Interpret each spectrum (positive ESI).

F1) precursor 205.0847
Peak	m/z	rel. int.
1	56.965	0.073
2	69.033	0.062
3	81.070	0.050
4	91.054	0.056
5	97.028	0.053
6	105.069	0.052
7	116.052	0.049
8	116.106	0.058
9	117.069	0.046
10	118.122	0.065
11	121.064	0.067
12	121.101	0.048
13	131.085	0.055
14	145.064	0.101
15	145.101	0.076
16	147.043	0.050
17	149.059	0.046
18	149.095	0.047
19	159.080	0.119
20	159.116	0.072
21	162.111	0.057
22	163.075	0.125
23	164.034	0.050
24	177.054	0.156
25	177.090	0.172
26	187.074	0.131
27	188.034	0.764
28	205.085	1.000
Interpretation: Best ion formula, uncertain: C12H13O3+. This scan alone may not settle the call. Confidence 0.66. RT = 2.1 min.
Structure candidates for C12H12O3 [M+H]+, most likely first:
Botryosphaeridione, CC1C(=O)C=CC2=CC(=O)C(O)=CC21C 0.06
CC1C(=O)C=CC2=CC(=O)C3OC3C21C 0.05
something else 0.89
Peak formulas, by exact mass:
m/z 205.085 precursor
m/z 187.074 C12H11O2+ loss of H2O
m/z 177.090 C11H13O2+ loss of CO
m/z 177.054 C10H9O3+ loss of C2H4
m/z 163.075 C10H11O2+ loss of C2H2O
m/z 159.080 C11H11O+ loss of CH2O2
m/z 149.095 C10H13O+ loss of C2O2
m/z 149.059 C9H9O2+ loss of C3H4O
m/z 147.043 C9H7O2+ loss of C3H6O
m/z 145.064 C10H9O+ loss of C2H4O2
m/z 131.085 C10H11+ loss of C2H2O3
m/z 121.101 C9H13+ loss of C3O3
m/z 121.064 C8H9O+ loss of C4H4O2
m/z 117.069 C9H9+ loss of C3H4O3
m/z 105.069 C8H9+
m/z 97.028 C5H5O2+
m/z 91.054 C7H7+
m/z 81.070 C6H9+
m/z 69.033 C4H5O+

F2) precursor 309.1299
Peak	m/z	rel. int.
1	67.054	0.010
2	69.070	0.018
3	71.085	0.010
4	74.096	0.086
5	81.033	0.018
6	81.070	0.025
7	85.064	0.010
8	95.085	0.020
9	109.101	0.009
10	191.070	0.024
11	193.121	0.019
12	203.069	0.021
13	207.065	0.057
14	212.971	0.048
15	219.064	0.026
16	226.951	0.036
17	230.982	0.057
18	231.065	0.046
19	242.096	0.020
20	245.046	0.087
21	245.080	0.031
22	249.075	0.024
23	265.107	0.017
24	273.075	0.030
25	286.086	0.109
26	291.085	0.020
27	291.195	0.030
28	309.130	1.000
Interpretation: The ion is C14H22NaO6+. This scan alone may not settle the call. RT = 2.1 min

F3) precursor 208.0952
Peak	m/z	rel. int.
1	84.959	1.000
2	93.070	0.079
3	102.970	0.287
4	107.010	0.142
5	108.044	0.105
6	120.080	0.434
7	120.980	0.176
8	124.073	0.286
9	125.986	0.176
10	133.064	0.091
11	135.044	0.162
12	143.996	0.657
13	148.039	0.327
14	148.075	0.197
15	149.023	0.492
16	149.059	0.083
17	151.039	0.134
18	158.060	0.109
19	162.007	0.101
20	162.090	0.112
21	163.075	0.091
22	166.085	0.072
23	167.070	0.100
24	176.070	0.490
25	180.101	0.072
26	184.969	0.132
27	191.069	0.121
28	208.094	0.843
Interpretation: Mass differences fit NH3 to 191.069, CH4O to 176.070, C3H9N to 149.023, C2H4O2 to 148.075. Small ions: 120.080 C8H10N+, 108.044 C6H6NO+, 93.070 C7H9+. No formula scored well. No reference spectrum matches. RT = 2.2 min

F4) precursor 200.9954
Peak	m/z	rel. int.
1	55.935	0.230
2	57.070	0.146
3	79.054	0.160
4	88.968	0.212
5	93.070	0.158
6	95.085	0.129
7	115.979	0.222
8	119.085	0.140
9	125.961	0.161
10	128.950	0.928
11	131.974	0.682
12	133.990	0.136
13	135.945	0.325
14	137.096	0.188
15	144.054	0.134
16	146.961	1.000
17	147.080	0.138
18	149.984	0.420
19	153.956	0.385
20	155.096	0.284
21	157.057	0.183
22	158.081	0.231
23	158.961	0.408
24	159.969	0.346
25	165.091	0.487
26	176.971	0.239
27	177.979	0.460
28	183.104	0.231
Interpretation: Likely iron adduct ion: FeC5H9N2O3+. Confidence 0.96. RT = 2.2 min

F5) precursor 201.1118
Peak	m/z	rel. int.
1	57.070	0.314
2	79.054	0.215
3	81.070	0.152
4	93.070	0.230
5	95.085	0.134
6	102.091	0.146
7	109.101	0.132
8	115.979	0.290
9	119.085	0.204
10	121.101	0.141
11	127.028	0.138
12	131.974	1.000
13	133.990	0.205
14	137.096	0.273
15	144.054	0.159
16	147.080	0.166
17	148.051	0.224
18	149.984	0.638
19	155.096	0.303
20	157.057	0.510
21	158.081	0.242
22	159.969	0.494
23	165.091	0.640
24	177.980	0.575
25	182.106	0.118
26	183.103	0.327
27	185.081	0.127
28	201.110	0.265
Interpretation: Likely formula C10H16O4 ([M+H]+, ion C10H17O4+). Some main peaks are unassigned, so the spectrum may be mixed. RT = 2.2 min

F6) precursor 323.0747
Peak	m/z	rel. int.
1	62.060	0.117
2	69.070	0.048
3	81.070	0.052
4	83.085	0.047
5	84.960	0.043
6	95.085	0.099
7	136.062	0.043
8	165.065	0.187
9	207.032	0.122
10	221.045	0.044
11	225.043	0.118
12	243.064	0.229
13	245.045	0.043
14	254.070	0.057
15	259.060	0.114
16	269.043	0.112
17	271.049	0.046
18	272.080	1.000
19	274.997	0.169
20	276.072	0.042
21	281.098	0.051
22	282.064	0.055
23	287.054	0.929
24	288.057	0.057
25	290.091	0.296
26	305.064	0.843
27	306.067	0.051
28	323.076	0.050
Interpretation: Likely formula C15H14O8 ([M+H]+, ion C15H15O8+). Confidence 0.94. RT = 2.2 min.
Structure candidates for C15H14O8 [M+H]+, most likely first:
COc1cc(O)c(C(=O)O)c(C2=CC(=O)OC2(C)CC(=O)O)c1 0.19
Altenuic acid IV, COc1cc(O)c(C(=O)O)c(C(=CC(=O)O)C(C)=CC(=O)O)c1 0.06
something else 0.75
Peak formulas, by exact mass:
m/z 323.076 precursor
m/z 305.064 C15H13O7+ loss of H2O
m/z 287.054 C15H11O6+ loss of 2 H2O
m/z 269.043 C15H9O5+ loss of 3 H2O
m/z 259.060 C14H11O5+ loss of CH2O2 + H2O
m/z 245.045 C13H9O5+ loss of C2H6O3
m/z 243.064 C14H11O4+ loss of CH4O4
m/z 221.045 C11H9O5+
m/z 95.085 C7H11+
m/z 81.070 C6H9+
m/z 69.070 C5H9+

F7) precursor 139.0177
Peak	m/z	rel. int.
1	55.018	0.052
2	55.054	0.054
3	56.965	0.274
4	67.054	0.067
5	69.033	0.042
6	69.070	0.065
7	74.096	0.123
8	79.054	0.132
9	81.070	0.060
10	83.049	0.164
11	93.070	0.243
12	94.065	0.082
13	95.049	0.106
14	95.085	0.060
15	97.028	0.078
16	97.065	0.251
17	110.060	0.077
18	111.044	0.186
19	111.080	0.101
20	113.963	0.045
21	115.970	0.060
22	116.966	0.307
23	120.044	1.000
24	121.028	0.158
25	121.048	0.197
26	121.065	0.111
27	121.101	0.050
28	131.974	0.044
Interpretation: Small ions: 55.054 C4H7+. No formula scored well. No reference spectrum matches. RT = 2.2 min

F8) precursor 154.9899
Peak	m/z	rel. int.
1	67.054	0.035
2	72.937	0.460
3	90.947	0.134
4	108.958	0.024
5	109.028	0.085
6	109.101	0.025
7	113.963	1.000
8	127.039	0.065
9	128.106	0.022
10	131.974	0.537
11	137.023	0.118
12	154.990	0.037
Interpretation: Likely inorganic or metal-containing ion. Confidence 0.80. RT = 2.2 min

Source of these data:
Sample origin: Alternaria
Instrument: Q Exactive
This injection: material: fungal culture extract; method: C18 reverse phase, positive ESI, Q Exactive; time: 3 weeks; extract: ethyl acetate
Project: Chemical and Genetic Fungal Diversity
